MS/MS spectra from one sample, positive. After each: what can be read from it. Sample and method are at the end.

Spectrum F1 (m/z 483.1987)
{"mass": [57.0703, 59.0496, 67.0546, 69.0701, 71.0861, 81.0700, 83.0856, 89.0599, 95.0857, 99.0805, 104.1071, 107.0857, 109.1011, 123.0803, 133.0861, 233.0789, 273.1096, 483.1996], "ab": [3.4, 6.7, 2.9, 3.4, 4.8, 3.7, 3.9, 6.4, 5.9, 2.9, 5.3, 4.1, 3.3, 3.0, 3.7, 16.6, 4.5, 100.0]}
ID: By mass alone: 133.0861 C6H13O3+, 109.1011 C8H13+, 107.0857 C8H11+, 104.1071 C5H14NO+, 99.0805 C6H11O+, 95.0857 C7H11+, 89.0599 C4H9O2+, 83.0856 C6H11+, 81.0700 C6H9+, 71.0861 C5H11+, 69.0701 C5H9+, 67.0546 C5H7+, 59.0496 C3H7O+, 57.0703 C4H9+. Commonly read as 133.0861 (polyethylene glycol unit), 104.1071 (choline), 89.0599 (polyethylene glycol unit), though other structures fit. Eluted at 6.4 min.

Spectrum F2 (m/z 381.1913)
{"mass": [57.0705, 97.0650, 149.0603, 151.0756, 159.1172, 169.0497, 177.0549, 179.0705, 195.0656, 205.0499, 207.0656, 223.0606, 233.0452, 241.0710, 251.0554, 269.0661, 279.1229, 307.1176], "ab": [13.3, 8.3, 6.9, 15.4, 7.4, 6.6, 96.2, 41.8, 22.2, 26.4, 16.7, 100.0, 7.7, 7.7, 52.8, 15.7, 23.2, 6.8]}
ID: Tentative composition C20H29O7+. Confidence 0.59. Eluted at 8.3 min.
Peak assignments: 307.1176 C16H19O6+ (loss of C4H10O); 279.1229 C15H19O5+ (loss of C5H10O2); 269.0661 C12H13O7+ (loss of C8H16); 251.0554 C12H11O6+ (loss of C8H18O); 241.0710 C11H13O6+ (loss of C9H16O); 223.0606 C11H11O5+ (loss of C9H18O2); 207.0656 C11H11O4+ (loss of C9H18O3); 205.0499 C11H9O4+ (loss of C9H20O3); 195.0656 C10H11O4+ (loss of C10H18O3); 179.0705 C10H11O3+; 177.0549 C10H9O3+; 169.0497 C8H9O4+; 159.1172 C12H15+; 151.0756 C9H11O2+; 149.0603 C9H9O2+; 97.0650 C6H9O+; 57.0705 C4H9+

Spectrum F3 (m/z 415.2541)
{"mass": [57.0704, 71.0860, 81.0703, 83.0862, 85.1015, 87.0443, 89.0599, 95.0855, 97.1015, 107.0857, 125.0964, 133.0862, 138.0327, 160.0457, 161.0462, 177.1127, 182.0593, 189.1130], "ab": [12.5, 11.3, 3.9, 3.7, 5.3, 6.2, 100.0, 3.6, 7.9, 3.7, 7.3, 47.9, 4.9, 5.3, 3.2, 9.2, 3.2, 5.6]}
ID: [M+H]+ of C18H38O10; probably Nonaethylene glycol, OCCOCCOCCOCCOCCOCCOCCOCCOCCO or a near isomer. Class: Organooxygen compounds. Confidence 0.88. Eluted at 7.1 min.
Peak assignments: 189.1130 C9H17O4+; 177.1127 C8H17O4+; 133.0862 C6H13O3+; 125.0964 C8H13O+; 97.1015 C7H13+; 89.0599 C4H9O2+; 87.0443 C4H7O2+; 85.1015 C6H13+; 71.0860 C5H11+; 57.0704 C4H9+
Ranked candidates for C18H38O10 [M+H]+: 44% Nonaethylene glycol, OCCOCCOCCOCCOCCOCCOCCOCCOCCO; 56% something else

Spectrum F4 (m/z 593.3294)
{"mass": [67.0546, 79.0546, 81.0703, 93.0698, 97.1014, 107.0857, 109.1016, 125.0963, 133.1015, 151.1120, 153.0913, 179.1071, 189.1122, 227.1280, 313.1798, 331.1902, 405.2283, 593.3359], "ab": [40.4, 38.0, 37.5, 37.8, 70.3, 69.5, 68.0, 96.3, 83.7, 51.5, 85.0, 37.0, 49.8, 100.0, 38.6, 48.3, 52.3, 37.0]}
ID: By mass alone: 151.1120 C10H15O+, 133.1015 C10H13+, 125.0963 C8H13O+, 109.1016 C8H13+, 107.0857 C8H11+, 97.1014 C7H13+, 93.0698 C7H9+, 81.0703 C6H9+, 79.0546 C6H7+, 67.0546 C5H7+. Candidate ion formulas, none certain: C30H50NaO10+ (100% of fragment height); C32H49O10+ (96% of fragment height). Eluted at 5.9 min.

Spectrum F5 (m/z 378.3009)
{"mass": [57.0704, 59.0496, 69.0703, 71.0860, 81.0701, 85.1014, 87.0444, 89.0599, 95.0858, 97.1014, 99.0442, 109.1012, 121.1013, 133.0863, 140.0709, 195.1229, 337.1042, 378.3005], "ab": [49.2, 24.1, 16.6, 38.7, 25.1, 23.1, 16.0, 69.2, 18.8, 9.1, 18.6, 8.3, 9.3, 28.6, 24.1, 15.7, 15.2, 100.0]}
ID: Tentative composition C23H40NO3+. Confidence 0.82. Eluted at 7.8 min.
Peak assignments: 378.3005 precursor; 140.0709 C7H10NO2+; 121.1013 C9H13+; 109.1012 C8H13+; 99.0442 C5H7O2+; 97.1014 C7H13+; 95.0858 C7H11+; 87.0444 C4H7O2+; 85.1014 C6H13+; 81.0701 C6H9+; 71.0860 C5H11+; 69.0703 C5H9+; 59.0496 C3H7O+; 57.0704 C4H9+

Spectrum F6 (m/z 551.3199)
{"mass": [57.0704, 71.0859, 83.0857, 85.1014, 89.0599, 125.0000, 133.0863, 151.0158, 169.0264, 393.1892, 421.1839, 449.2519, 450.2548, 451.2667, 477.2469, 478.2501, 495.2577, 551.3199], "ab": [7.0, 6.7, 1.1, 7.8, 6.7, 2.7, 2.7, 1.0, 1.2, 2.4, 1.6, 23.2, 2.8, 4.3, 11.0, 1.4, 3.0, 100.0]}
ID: Tentative composition C28H48NaO9+. Confidence 0.51. Eluted at 8.2 min.
Peak assignments: 551.3199 precursor; 495.2577 C24H40NaO9+ (loss of C4H8); 477.2469 C24H38NaO8+ (loss of C4H10O); 451.2667 C23H40NaO7+ (loss of C5H8O2); 449.2519 C23H38NaO7+ (loss of C5H10O2); 421.1839 C20H30NaO8+ (loss of C8H18O); 393.1892 C19H30NaO7+ (loss of C9H18O2); 133.0863 C6H13O3+; 89.0599 C4H9O2+; 85.1014 C6H13+; 83.0857 C6H11+; 71.0859 C5H11+; 57.0704 C4H9+

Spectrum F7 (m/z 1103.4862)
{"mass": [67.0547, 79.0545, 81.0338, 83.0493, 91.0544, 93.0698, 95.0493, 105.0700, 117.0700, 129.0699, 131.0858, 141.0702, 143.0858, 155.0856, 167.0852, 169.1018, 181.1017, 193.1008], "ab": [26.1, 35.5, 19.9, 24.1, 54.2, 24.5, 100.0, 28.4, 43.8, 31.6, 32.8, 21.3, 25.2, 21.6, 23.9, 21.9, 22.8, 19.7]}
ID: By mass alone: 169.1018 C13H13+, 155.0856 C12H11+, 143.0858 C11H11+, 141.0702 C11H9+, 131.0858 C10H11+, 129.0699 C10H9+, 117.0700 C9H9+, 105.0700 C8H9+, 95.0493 C6H7O+, 93.0698 C7H9+, 91.0544 C7H7+, 83.0493 C5H7O+, 81.0338 C5H5O+, 79.0545 C6H7+, 67.0547 C5H7+. Commonly read as 91.0544 (benzyl or tropylium), though other structures fit. Eluted at 6.0 min.

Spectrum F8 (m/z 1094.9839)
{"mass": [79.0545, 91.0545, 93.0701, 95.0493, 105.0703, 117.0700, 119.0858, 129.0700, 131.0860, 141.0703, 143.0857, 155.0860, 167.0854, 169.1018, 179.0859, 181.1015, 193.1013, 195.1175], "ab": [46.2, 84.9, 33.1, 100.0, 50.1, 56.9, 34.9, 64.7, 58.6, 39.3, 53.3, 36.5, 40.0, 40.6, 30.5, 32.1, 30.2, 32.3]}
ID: By mass alone: 169.1018 C13H13+, 155.0860 C12H11+, 143.0857 C11H11+, 141.0703 C11H9+, 131.0860 C10H11+, 129.0700 C10H9+, 119.0858 C9H11+, 117.0700 C9H9+, 105.0703 C8H9+, 95.0493 C6H7O+, 93.0701 C7H9+, 91.0545 C7H7+, 79.0545 C6H7+. Commonly read as 91.0545 (benzyl or tropylium), though other structures fit. Eluted at 7.1 min.

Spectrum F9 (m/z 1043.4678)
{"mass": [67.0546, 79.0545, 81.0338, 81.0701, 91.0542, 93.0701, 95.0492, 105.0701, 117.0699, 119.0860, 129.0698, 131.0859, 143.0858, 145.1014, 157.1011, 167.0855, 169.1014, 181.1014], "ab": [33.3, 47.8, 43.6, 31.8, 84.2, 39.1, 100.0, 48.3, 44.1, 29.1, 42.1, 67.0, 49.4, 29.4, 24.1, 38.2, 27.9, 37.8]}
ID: By mass alone: 169.1014 C13H13+, 157.1011 C12H13+, 145.1014 C11H13+, 143.0858 C11H11+, 131.0859 C10H11+, 129.0698 C10H9+, 119.0860 C9H11+, 117.0699 C9H9+, 105.0701 C8H9+, 95.0492 C6H7O+, 93.0701 C7H9+, 91.0542 C7H7+, 81.0701 C6H9+, 81.0338 C5H5O+, 79.0545 C6H7+, 67.0546 C5H7+. Commonly read as 91.0542 (benzyl or tropylium), though other structures fit. Eluted at 6.1 min.

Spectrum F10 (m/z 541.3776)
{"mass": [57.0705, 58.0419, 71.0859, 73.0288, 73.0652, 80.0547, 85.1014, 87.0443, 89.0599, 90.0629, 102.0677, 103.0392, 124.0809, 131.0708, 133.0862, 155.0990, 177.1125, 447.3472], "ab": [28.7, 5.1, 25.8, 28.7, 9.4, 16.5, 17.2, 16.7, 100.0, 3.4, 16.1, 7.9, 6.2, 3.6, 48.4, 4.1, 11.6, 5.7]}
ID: By mass alone: 133.0862 C6H13O3+, 103.0392 C4H7O3+, 89.0599 C4H9O2+, 87.0443 C4H7O2+, 85.1014 C6H13+, 73.0652 C4H9O+, 73.0288 C3H5O2+, 71.0859 C5H11+, 57.0705 C4H9+. Commonly read as 133.0862 (polyethylene glycol unit), 89.0599 (polyethylene glycol unit), though other structures fit. Eluted at 7.1 min.

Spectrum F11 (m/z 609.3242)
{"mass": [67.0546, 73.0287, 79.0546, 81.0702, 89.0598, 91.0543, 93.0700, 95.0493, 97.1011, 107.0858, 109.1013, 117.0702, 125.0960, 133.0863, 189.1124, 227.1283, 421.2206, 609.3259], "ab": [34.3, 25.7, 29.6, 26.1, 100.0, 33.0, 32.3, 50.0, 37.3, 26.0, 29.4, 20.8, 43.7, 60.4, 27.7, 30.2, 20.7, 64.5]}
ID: Tentative composition C30H50NaO11+. Eluted at 6.0 min.
Peak assignments: 609.3259 precursor; 421.2206 C21H34NaO7+ (loss of C9H16O4); 227.1283 C12H19O4+; 189.1124 C9H17O4+; 133.0863 C6H13O3+; 125.0960 C8H13O+; 117.0702 C9H9+; 109.1013 C8H13+; 107.0858 C8H11+; 97.1011 C7H13+; 95.0493 C6H7O+; 93.0700 C7H9+; 91.0543 C7H7+; 89.0598 C4H9O2+; 81.0702 C6H9+; 79.0546 C6H7+; 73.0287 C3H5O2+; 67.0546 C5H7+

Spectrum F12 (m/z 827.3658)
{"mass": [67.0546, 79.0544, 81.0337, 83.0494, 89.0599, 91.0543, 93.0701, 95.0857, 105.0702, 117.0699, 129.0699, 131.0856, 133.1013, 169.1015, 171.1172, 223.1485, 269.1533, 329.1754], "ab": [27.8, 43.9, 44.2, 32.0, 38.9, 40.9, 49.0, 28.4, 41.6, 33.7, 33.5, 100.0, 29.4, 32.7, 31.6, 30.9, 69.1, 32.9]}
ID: By mass alone: 171.1172 C13H15+, 169.1015 C13H13+, 133.1013 C10H13+, 131.0856 C10H11+, 129.0699 C10H9+, 117.0699 C9H9+, 105.0702 C8H9+, 95.0857 C7H11+, 93.0701 C7H9+, 91.0543 C7H7+, 89.0599 C4H9O2+, 83.0494 C5H7O+, 81.0337 C5H5O+, 79.0544 C6H7+, 67.0546 C5H7+. Commonly read as 91.0543 (benzyl or tropylium), 89.0599 (polyethylene glycol unit), though other structures fit. Eluted at 6.3 min.

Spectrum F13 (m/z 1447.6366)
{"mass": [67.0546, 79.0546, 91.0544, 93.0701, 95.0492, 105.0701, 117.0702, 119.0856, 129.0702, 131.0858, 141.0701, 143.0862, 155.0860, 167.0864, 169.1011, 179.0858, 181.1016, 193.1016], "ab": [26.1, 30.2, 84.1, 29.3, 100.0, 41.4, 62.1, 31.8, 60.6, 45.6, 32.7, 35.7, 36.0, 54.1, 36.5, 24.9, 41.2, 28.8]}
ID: By mass alone: 169.1011 C13H13+, 167.0864 C13H11+, 155.0860 C12H11+, 143.0862 C11H11+, 141.0701 C11H9+, 131.0858 C10H11+, 129.0702 C10H9+, 119.0856 C9H11+, 117.0702 C9H9+, 105.0701 C8H9+, 95.0492 C6H7O+, 93.0701 C7H9+, 91.0544 C7H7+, 79.0546 C6H7+, 67.0546 C5H7+. Commonly read as 91.0544 (benzyl or tropylium), though other structures fit. Eluted at 6.4 min.

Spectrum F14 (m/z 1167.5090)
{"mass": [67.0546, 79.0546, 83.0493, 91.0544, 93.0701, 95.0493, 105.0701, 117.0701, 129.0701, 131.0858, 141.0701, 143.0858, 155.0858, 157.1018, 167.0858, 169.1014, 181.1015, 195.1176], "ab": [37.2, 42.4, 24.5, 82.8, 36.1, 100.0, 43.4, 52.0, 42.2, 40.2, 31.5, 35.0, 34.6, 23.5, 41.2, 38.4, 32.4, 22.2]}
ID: By mass alone: 169.1014 C13H13+, 157.1018 C12H13+, 155.0858 C12H11+, 143.0858 C11H11+, 141.0701 C11H9+, 131.0858 C10H11+, 129.0701 C10H9+, 117.0701 C9H9+, 105.0701 C8H9+, 95.0493 C6H7O+, 93.0701 C7H9+, 91.0544 C7H7+, 83.0493 C5H7O+, 79.0546 C6H7+, 67.0546 C5H7+. Commonly read as 91.0544 (benzyl or tropylium), though other structures fit. Eluted at 7.1 min.

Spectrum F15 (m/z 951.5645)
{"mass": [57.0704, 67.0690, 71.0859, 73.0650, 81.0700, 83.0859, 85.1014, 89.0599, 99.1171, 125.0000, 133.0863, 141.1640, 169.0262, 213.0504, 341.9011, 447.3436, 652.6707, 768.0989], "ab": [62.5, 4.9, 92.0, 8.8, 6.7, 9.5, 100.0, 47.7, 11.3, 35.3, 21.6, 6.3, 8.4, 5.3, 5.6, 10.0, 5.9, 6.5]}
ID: By mass alone: 141.1640 C10H21+, 133.0863 C6H13O3+, 99.1171 C7H15+, 89.0599 C4H9O2+, 85.1014 C6H13+, 83.0859 C6H11+, 81.0700 C6H9+, 73.0650 C4H9O+, 71.0859 C5H11+, 57.0704 C4H9+. Commonly read as 133.0863 (polyethylene glycol unit), 89.0599 (polyethylene glycol unit), though other structures fit. Eluted at 8.2 min.

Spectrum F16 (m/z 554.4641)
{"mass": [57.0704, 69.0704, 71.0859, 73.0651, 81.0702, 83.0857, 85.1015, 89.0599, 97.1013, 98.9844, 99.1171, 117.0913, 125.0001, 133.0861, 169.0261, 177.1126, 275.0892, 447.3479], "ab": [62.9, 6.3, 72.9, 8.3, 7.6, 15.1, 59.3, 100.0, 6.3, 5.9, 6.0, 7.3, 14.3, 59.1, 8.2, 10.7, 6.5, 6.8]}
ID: Ion C29H64NO8+, likely [M+NH4]+ of C29H60O8; structure open. Confidence 0.85. Eluted at 8.3 min.
Peak assignments: 117.0913 C6H13O2+; 99.1171 C7H15+; 97.1013 C7H13+; 85.1015 C6H13+; 83.0857 C6H11+; 81.0702 C6H9+; 73.0651 C4H9O+; 71.0859 C5H11+; 69.0704 C5H9+; 57.0704 C4H9+
Ranked candidates for C29H60O8 [M+NH4]+: 30% CCCCCCCCCCCCCCCOCCOCCOCCOCCOCCOCCOCCO; 70% something else

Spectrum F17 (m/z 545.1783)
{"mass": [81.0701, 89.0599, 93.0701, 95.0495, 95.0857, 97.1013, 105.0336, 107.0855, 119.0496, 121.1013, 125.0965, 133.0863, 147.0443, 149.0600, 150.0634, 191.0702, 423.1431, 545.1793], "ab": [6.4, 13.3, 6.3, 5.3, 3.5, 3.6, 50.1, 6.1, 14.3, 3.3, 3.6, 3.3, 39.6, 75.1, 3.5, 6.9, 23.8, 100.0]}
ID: By mass alone: 107.0855 C8H11+, 95.0495 C6H7O+, 93.0701 C7H9+, 89.0599 C4H9O2+, 81.0701 C6H9+. Commonly read as 89.0599 (polyethylene glycol unit), though other structures fit. Candidate ion formulas, none certain: C29H30NaO9+ (94% of fragment height); C31H29O9+ (94% of fragment height). Eluted at 6.0 min.

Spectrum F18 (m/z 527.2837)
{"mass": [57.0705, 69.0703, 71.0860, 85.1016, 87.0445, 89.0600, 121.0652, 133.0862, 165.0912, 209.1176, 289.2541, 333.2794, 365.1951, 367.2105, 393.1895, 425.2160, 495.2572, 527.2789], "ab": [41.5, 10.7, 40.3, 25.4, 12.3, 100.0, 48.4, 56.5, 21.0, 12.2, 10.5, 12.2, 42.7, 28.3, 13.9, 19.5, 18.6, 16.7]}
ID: Losses from the precursor: CH4O to 495.2572. By mass alone: 133.0862 C6H13O3+, 121.0652 C8H9O+, 89.0600 C4H9O2+, 87.0445 C4H7O2+, 85.1016 C6H13+, 71.0860 C5H11+, 69.0703 C5H9+, 57.0705 C4H9+. Commonly read as 133.0862 (polyethylene glycol unit), 89.0600 (polyethylene glycol unit), though other structures fit. Eluted at 7.8 min.

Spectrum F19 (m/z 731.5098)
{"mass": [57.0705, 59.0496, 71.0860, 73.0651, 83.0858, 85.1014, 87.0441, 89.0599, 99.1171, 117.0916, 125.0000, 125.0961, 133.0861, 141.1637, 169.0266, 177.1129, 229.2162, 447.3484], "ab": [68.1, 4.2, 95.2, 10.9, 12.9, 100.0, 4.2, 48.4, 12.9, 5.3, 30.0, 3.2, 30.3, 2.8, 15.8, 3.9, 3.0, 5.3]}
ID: Tentatively CCCCCCCCCCOCCOCCOCCOCCOP(=O)(O)OCCOCCOCCOCCOCCCCCCCCCC or a related isomer (C36H75O12P, [M+H]+). Confidence 0.64. Eluted at 8.2 min.
Peak assignments: 169.0266 C4H10O5P+; 133.0861 C6H13O3+; 125.0000 C2H6O4P+; 117.0916 C6H13O2+; 99.1171 C7H15+; 89.0599 C4H9O2+; 87.0441 C4H7O2+; 85.1014 C6H13+; 83.0858 C6H11+; 73.0651 C4H9O+; 71.0860 C5H11+; 59.0496 C3H7O+; 57.0705 C4H9+
Ranked candidates for C36H75O12P [M+H]+: 64% CCCCCCCCCCOCCOCCOCCOCCOP(=O)(O)OCCOCCOCCOCCOCCCCCCCCCC; 36% something else

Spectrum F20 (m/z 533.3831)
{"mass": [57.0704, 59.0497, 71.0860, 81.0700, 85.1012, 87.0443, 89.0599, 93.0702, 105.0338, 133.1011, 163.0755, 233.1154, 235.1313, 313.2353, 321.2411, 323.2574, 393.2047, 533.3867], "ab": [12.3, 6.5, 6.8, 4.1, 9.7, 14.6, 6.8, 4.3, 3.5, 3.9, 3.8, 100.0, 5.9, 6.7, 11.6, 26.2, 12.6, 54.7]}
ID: By mass alone: 89.0599 C4H9O2+, 87.0443 C4H7O2+, 85.1012 C6H13+, 71.0860 C5H11+, 59.0497 C3H7O+, 57.0704 C4H9+. Eluted at 7.9 min.

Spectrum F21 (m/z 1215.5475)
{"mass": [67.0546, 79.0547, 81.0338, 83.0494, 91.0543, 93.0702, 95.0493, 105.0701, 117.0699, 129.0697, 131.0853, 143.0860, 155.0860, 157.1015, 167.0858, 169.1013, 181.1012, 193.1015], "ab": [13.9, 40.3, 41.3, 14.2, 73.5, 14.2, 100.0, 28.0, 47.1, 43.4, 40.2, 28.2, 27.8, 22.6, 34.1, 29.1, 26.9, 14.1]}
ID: By mass alone: 169.1013 C13H13+, 157.1015 C12H13+, 155.0860 C12H11+, 143.0860 C11H11+, 131.0853 C10H11+, 129.0697 C10H9+, 117.0699 C9H9+, 105.0701 C8H9+, 95.0493 C6H7O+, 93.0702 C7H9+, 91.0543 C7H7+, 83.0494 C5H7O+, 81.0338 C5H5O+, 79.0547 C6H7+, 67.0546 C5H7+. Commonly read as 91.0543 (benzyl or tropylium), though other structures fit. Eluted at 6.2 min.

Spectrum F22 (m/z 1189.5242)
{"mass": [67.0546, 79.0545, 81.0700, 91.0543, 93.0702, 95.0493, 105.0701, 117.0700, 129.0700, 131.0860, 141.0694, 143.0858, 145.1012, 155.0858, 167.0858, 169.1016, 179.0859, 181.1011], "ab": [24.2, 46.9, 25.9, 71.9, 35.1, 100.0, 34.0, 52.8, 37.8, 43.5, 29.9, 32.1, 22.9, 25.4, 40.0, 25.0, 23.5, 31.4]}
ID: By mass alone: 169.1016 C13H13+, 155.0858 C12H11+, 145.1012 C11H13+, 143.0858 C11H11+, 141.0694 C11H9+, 131.0860 C10H11+, 129.0700 C10H9+, 117.0700 C9H9+, 105.0701 C8H9+, 95.0493 C6H7O+, 93.0702 C7H9+, 91.0543 C7H7+, 81.0700 C6H9+, 79.0545 C6H7+, 67.0546 C5H7+. Commonly read as 91.0543 (benzyl or tropylium), though other structures fit. Eluted at 6.1 min.

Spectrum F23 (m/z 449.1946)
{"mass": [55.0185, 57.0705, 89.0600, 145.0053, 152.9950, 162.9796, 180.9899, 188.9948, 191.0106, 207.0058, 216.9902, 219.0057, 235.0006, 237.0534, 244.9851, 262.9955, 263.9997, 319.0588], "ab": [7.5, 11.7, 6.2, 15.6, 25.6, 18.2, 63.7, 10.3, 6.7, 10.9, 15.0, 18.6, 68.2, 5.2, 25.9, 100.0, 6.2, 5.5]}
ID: By mass alone: 89.0600 C4H9O2+, 57.0705 C4H9+, 55.0185 C3H3O+. Candidate ion formulas, none certain: C20H34O9P+ (94% of fragment height). Eluted at 8.1 min.

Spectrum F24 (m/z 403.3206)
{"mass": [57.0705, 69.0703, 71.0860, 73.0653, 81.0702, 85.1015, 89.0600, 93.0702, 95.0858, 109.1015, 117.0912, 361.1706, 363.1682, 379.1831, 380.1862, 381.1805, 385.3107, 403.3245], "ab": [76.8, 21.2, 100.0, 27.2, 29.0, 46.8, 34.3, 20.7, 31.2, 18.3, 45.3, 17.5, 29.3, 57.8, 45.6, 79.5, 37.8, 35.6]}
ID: The ion is C26H43O3+. A better scan would help confirm this. Confidence 0.97. Eluted at 7.2 min.
Peak assignments: 403.3245 precursor; 385.3107 C26H41O2+ (loss of H2O); 117.0912 C6H13O2+; 109.1015 C8H13+; 95.0858 C7H11+; 93.0702 C7H9+; 85.1015 C6H13+; 81.0702 C6H9+; 73.0653 C4H9O+; 71.0860 C5H11+; 69.0703 C5H9+; 57.0705 C4H9+

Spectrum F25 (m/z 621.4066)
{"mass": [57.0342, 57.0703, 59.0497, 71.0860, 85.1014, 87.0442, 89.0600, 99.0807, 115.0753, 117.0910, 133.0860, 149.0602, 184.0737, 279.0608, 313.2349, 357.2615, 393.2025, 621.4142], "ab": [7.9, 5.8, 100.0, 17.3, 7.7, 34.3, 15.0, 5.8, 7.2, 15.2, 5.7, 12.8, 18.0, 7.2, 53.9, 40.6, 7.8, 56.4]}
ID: Tentative composition C30H63NaO9P+. Confidence 0.68. Eluted at 8.4 min.
Peak assignments: 621.4142 precursor; 393.2025 C16H35NaO7P+; 357.2615 C18H38NaO5+; 313.2349 C16H34NaO4+; 279.0608 C8H17NaO7P+; 184.0737 C9H12O4+•; 149.0602 C9H9O2+; 133.0860 C6H13O3+; 117.0910 C6H13O2+; 115.0753 C6H11O2+; 99.0807 C6H11O+; 89.0600 C4H9O2+; 87.0442 C4H7O2+; 85.1014 C6H13+; 71.0860 C5H11+; 59.0497 C3H7O+; 57.0703 C4H9+; 57.0342 C3H5O+

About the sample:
Organism: Homo sapiens
Mass spectrometer: Q Exactive
This injection: material: feces; swab type: S2; extract: 90% methanol; method: C18 RP-UHPLC Q Exactive positive
Study: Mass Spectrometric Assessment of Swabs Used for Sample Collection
